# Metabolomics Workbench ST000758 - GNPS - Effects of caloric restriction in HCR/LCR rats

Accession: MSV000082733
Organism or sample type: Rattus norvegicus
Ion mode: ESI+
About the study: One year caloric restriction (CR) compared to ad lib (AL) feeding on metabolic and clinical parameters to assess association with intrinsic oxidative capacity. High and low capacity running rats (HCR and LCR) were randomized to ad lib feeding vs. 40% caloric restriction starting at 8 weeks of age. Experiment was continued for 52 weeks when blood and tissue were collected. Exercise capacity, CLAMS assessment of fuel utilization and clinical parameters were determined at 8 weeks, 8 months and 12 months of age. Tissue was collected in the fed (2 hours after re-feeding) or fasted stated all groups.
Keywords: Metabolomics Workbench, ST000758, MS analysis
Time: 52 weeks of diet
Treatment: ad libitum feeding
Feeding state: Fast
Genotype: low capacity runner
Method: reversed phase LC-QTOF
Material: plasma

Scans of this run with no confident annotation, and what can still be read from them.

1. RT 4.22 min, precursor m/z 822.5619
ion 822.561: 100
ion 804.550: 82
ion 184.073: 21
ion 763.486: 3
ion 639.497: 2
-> Likely the lipid PC 38:6;O (C46H80NO9P, [M+H]+). Confidence 0.83.
Peak assignments: 184.073 C5H15NO4P+ | 804.550 C46H79NO8P+ (H2O lost) | 822.561 precursor

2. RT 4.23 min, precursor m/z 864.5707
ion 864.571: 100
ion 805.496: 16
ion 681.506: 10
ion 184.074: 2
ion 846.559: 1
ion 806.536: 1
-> Ion formula probably C46H84NNaO10P+. Likely class: Glycerophospholipids. Confidence 0.55.
Peak assignments: 805.496 C43H75NaO10P+ (C3H9N lost) | 846.559 C46H82NNaO9P+ (H2O lost) | 864.571 precursor

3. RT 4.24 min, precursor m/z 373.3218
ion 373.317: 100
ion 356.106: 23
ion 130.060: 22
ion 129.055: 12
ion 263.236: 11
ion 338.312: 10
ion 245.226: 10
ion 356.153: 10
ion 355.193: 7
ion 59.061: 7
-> Ion formula probably C22H43O4+. The selected precursor is its M+2 isotope peak.

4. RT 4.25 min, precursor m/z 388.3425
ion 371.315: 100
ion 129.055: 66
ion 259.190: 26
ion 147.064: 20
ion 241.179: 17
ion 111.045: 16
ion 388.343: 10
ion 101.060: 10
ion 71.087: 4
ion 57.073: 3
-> [M+NH4]+ of C22H42O4, probably Di(2-ethylhexyl) adipate, CCCCC(CC)COC(=O)CCCCC(=O)OCC(CC)CCCC. Likely class: Fatty Acyls. Confidence 0.85.
Candidates for C22H42O4 [M+NH4]+, with the chance of each: Di(2-ethylhexyl) adipate, CCCCC(CC)COC(=O)CCCCC(=O)OCC(CC)CCCC (0.85) | Dioctyl adipate, CCCCCCCCOC(=O)CCCCC(=O)OCCCCCCCC (0.07) | not listed (0.08)
Peak assignments: 101.060 C5H9O2+ | 111.045 C6H7O2+ | 129.055 C6H9O3+ | 147.064 C6H11O4+ | 259.190 C14H27O4+ from *OC(=O)CCCCC(=O)OCC(CC)CCCC | 371.315 C22H43O4+ (NH3 lost) | 388.343 precursor

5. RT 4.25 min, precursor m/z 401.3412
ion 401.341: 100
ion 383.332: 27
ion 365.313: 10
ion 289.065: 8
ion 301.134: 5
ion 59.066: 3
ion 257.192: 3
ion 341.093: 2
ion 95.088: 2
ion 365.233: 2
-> C27H45O2+; most likely C27H44O2 as [M+H]+. No structure assigned.

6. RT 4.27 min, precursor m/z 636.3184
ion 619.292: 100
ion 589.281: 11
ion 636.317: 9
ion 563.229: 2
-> Mass differences fit NH3 to 619.292. No formula scored well. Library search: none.

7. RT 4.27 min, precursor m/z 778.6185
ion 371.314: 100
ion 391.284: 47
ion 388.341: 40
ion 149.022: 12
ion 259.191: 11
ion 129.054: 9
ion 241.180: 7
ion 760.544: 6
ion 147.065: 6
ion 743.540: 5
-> Ion formula probably C46H84NO8+. This ion alone may not settle the call. Confidence 0.71.
Peak assignments: 147.065 C6H11O4+ | 241.180 C14H25O3+ | 259.191 C14H27O4+ | 371.314 C22H43O4+ | 388.341 C22H46NO4+ | 391.284 C24H39O4+

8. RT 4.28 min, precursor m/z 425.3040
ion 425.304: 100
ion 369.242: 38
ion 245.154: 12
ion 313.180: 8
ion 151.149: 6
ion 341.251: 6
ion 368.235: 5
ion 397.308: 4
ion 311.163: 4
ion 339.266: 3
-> Ion formula probably C28H41O3+. Confidence 0.87.
Peak assignments: 245.154 C16H21O2+ | 311.163 C20H23O3+ | 313.180 C20H25O3+ | 368.235 C24H32O3+• | 369.242 C24H33O3+ (C4H8 lost) | 425.304 precursor

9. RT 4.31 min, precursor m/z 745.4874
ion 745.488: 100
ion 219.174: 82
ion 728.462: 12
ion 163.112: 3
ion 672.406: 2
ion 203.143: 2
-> [M+NH4]+ of C44H61N3O6; best candidate, uncertain: CC(C)(C)c1cc(Cn2c(=O)n(Cc3cc(C(C)(C)C)c(O)c(C(C)(C)C)c3)c(=O)n(Cc3cc(C(C)(C)C)c(O)c(C(C)(C)C)c3)c2=O)ccc1O. Confidence 0.67.
Candidates for C44H61N3O6 [M+NH4]+, with the chance of each: CC(C)(C)c1cc(Cn2c(=O)n(Cc3cc(C(C)(C)C)c(O)c(C(C)(C)C)c3)c(=O)n(Cc3cc(C(C)(C)C)c(O)c(C(C)(C)C)c3)c2=O)ccc1O (0.67) | not listed (0.33)
Peak assignments: 219.174 C15H23O+ | 728.462 C44H62N3O6+ (NH3 lost) | 745.488 precursor

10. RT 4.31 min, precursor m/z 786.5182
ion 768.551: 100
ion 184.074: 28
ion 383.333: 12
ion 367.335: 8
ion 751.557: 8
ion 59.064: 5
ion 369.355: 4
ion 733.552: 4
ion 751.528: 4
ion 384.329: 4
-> Ion formula probably C46H68N5O6+. This ion alone may not settle the call.

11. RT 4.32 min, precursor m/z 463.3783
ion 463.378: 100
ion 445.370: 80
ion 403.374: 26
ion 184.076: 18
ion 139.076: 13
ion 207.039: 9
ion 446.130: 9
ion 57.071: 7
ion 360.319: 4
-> Ion formula probably C29H51O4+. A better scan would help confirm this. Confidence 0.82.
Peak assignments: 139.076 C8H11O2+ | 445.370 C29H49O3+ (H2O lost) | 463.378 precursor

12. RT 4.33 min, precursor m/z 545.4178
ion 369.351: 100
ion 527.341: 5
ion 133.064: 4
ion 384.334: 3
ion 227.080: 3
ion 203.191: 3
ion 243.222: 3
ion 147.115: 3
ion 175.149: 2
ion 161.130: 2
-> Ion formula probably C34H57O5+. Likely class: Steroids and steroid derivatives. A better scan would help confirm this. Confidence 0.82.
Candidates for C34H56O5 [M+H]+, with the chance of each: CC(C)CCCC(C)C1CCC2C3CC=C4CC(OC(=O)OCC5(C)OOC5(C)C)CCC4(C)C3CCC12C (0.24) | COCCOC(=O)CCC(=O)OC1CCC2(C)C(=CCC3C2CCC2(C)C(C(C)CCCC(C)C)CCC32)C1 (0.05) | not listed (0.71)
Peak assignments: 133.064 C9H9O+ | 369.351 C27H45+

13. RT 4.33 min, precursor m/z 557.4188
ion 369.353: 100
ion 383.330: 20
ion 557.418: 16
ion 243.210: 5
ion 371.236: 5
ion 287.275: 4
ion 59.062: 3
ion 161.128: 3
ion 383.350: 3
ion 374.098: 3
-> Ion formula probably C35H57O5+. A better scan would help confirm this. Confidence 0.77.
Candidates for C35H56O5 [M+H]+, with the chance of each: C=CCOC(=O)C(C)COC(=O)OC1CCC2(C)C(=CCC3C2CCC2(C)C(C(C)CCCC(C)C)CCC32)C1 (0.09) | CC(C)CCCC(C)C1CCC2C3CC=C4CC(OCCC5CC(C(=O)O)(C(=O)O)C5)CCC4(C)C3CCC12C (0.04) | not listed (0.87)
Peak assignments: 287.275 C21H35+ | 369.353 C27H45+ | 383.330 C27H43O+ | 557.418 precursor

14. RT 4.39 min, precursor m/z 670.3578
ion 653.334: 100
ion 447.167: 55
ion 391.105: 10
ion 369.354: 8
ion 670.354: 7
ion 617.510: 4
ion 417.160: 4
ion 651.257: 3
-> Mass differences fit NH3 to 653.334. Tentative formulas, best first: C32H57NNaO10S+ 0.25. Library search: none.

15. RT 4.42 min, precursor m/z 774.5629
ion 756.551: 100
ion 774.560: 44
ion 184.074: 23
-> Likely the lipid PC 34:2;O (C42H80NO9P, [M+H]+). Confidence 0.75.
Peak assignments: 184.074 C5H15NO4P+ | 756.551 C42H79NO8P+ (H2O lost) | 774.560 precursor

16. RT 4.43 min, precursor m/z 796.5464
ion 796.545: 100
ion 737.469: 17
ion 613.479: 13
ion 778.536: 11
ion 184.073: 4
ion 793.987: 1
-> Ion formula probably C42H80NNaO9P+. Likely class: Glycerophospholipids. This ion alone may not settle the call. Confidence 0.73.
Peak assignments: 778.536 C42H78NNaO8P+ (H2O lost) | 796.545 precursor

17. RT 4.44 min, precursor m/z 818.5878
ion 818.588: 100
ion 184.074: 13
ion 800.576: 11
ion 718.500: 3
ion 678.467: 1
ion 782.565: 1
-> C44H85NO10P+; most likely C44H84NO10P as [M+H]+. No structure assigned. Likely class: Glycerophospholipids. Confidence 0.80.
Peak assignments: 184.074 C5H15NO4P+ | 718.500 C38H73NO9P+ | 818.588 precursor

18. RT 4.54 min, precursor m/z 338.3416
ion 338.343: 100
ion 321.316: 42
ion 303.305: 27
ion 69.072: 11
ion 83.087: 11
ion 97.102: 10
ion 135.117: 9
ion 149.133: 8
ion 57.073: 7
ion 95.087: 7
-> Likely the lipid FA 22:1 amide (C22H43NO, [M+H]+). Confidence 0.79.
Peak assignments: 97.102 C7H13+ | 135.117 C10H15+ | 149.133 C11H17+ | 303.305 C22H39+ (H2O + NH3 lost) | 321.316 C22H41O+ (NH3 lost) | 338.343 precursor

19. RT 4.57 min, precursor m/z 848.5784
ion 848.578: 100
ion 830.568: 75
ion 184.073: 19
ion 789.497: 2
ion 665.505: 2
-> Likely the lipid PC 40:7;O (C48H82NO9P, [M+H]+). A better scan would help confirm this. Confidence 0.79.
Peak assignments: 184.073 C5H15NO4P+ | 830.568 C48H81NO8P+ (H2O lost) | 848.578 precursor

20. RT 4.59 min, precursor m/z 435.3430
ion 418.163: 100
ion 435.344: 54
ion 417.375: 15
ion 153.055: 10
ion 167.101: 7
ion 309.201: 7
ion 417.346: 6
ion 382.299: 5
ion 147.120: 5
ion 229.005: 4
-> Ion formula probably C27H47O4+. A better scan would help confirm this.

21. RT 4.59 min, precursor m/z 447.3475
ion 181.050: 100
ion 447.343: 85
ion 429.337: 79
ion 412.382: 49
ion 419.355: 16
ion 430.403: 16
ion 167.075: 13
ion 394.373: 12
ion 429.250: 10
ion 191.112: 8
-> Mass differences fit CO to 419.355. No formula scored well. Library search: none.

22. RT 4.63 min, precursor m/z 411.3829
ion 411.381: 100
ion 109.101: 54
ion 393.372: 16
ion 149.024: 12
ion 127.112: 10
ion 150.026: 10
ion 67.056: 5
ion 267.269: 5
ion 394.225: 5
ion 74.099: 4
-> Tentative formulas, best first: C26H51O3+ 0.94. Under C26H51O3+: fragments: 393.372 C26H49O2+, 267.269 C18H35O+, 127.112 C8H15O+, 109.101 C8H13+. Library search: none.

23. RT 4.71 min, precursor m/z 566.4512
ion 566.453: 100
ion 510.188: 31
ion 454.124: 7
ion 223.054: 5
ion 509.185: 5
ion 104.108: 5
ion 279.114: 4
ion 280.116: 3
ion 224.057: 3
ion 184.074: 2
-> Ion formula probably C30H65NO6P+.

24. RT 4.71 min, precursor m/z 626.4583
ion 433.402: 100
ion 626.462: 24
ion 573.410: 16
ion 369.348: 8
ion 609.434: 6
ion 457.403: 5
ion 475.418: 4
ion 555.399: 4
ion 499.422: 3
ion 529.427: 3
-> C35H64NO8+; most likely C35H60O8 as [M+NH4]+. No structure assigned. Confidence 0.81.
Candidates for C35H60O8 [M+NH4]+, with the chance of each: CCCCCCCCCCCCCCCCCCCCCCCc1cc(O)cc(OC2OC(C(=O)O)C(O)C(O)C2O)c1 (in silico) (0.14) | CCCCCCCCCCCCCCCCCCCCCc1cc(OC)c(C)c(OC2OC(C(=O)O)C(O)C(O)C2O)c1 (in silico) (0.03) | not listed (0.83)
Peak assignments: 433.402 C29H53O2+ | 457.403 C31H53O2+ | 609.434 C35H61O8+ (NH3 lost) | 626.462 precursor

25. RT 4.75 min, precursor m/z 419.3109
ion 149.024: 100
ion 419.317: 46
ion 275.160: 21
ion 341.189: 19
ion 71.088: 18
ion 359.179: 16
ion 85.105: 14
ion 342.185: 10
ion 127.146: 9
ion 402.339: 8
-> Ion formula probably C24H44NaO4+.

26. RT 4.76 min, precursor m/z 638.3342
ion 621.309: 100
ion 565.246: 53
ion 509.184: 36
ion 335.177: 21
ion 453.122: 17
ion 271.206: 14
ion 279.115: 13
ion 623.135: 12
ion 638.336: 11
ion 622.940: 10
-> Ion formula probably C33H54NO7P2+. Confidence 0.59.
Candidates for C33H50O7P2 [M+NH4]+, with the chance of each: CC(C)(C)c1ccc(OP2OCC3(CO2)COP(=O)(Oc2ccc(C(C)(C)C)cc2C(C)(C)C)OC3)c(C(C)(C)C)c1 (0.38) | not listed (0.62)
Peak assignments: 271.206 C19H27O+ | 279.115 C15H20O3P+ | 453.122 C21H27O7P2+ | 509.184 C25H35O7P2+ | 565.246 C29H43O7P2+ (C4H11N lost) | 621.309 C33H51O7P2+ (NH3 lost) | 638.336 precursor

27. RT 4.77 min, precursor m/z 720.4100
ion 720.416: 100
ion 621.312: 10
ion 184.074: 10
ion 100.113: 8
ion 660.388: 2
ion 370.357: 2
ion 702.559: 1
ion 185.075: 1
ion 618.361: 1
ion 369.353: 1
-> Low-mass fragments fit 100.113 C6H14N+. No formula scored well. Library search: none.

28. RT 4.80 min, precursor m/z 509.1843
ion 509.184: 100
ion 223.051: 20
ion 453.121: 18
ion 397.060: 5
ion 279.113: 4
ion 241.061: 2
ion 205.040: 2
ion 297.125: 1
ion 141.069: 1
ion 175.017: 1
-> Likely metal adduct ion. Confidence 0.66.

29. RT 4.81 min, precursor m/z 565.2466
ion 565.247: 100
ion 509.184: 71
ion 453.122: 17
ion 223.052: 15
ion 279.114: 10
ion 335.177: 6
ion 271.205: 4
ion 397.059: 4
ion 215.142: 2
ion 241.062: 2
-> Ion formula probably C29H43O7P2+. Confidence 0.58.
Peak assignments: 223.052 C11H12O3P+ | 271.205 C19H27O+ | 279.114 C15H20O3P+ | 397.059 C17H19O7P2+ | 453.122 C21H27O7P2+ | 509.184 C25H35O7P2+ (C4H8 lost) | 565.247 precursor

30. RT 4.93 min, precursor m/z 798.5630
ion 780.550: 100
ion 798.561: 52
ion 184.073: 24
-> C44H81NO9P+; most likely C44H80NO9P as [M+H]+. No structure assigned. Likely class: Glycerophospholipids. Confidence 0.90.
Peak assignments: 184.073 C5H15NO4P+ | 780.550 C44H79NO8P+ (H2O lost) | 798.561 precursor

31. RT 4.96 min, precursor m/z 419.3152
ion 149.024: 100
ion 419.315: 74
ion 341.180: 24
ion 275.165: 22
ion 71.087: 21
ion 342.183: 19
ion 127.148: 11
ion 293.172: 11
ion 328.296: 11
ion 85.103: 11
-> [M+H]+ of C26H42O4; a weak lead is Diisononyl phthalate, CC(C)CCCCCCOC(=O)c1ccccc1C(=O)OCCCCCCC(C)C or something close to it. Likely class: Benzene and substituted derivatives. A better scan would help confirm this. Confidence 0.59.
Candidates for C26H42O4 [M+H]+, with the chance of each: Diisononyl phthalate, CC(C)CCCCCCOC(=O)c1ccccc1C(=O)OCCCCCCC(C)C (0.36) | Bis(3,5,5-trimethylhexyl) phthalate, CC(CCOC(=O)c1ccccc1C(=O)OCCC(C)CC(C)(C)C)CC(C)(C)C (0.08) | Dinonyl phthalate, CCCCCCCCCOC(=O)c1ccccc1C(=O)OCCCCCCCCC (0.03) | bis(3,4,4-trimethylhexyl) benzene-1,2-dicarboxylate, CCC(C)(C)C(C)CCOC(=O)c1ccccc1C(=O)OCCC(C)C(C)(C)CC (0.03) | bis(4,5,5-trimethylhexyl) benzene-1,2-dicarboxylate, CC(CCCOC(=O)c1ccccc1C(=O)OCCCC(C)C(C)(C)C)C(C)(C)C (0.03) | not listed (0.47)
Peak assignments: 127.148 C9H19+ | 149.024 C8H5O3+ | 275.165 C17H23O3+ | 419.315 precursor

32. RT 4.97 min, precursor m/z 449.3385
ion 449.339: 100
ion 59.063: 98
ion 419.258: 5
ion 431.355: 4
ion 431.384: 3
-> Ion formula probably C29H46NaO2+. This ion alone may not settle the call.

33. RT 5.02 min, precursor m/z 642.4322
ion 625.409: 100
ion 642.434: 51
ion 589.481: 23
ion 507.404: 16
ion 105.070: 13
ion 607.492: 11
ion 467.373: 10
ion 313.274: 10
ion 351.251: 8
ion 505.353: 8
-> Mass differences fit NH3 to 625.409. Low-mass fragments fit 105.070 C8H9+. Tentative formulas, best first: C38H60NO7+ 0.28. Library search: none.

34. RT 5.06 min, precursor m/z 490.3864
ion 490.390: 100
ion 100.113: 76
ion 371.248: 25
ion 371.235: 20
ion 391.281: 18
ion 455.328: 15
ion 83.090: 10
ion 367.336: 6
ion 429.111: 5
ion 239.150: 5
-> The ion is C30H52NO4+. A better scan would help confirm this.
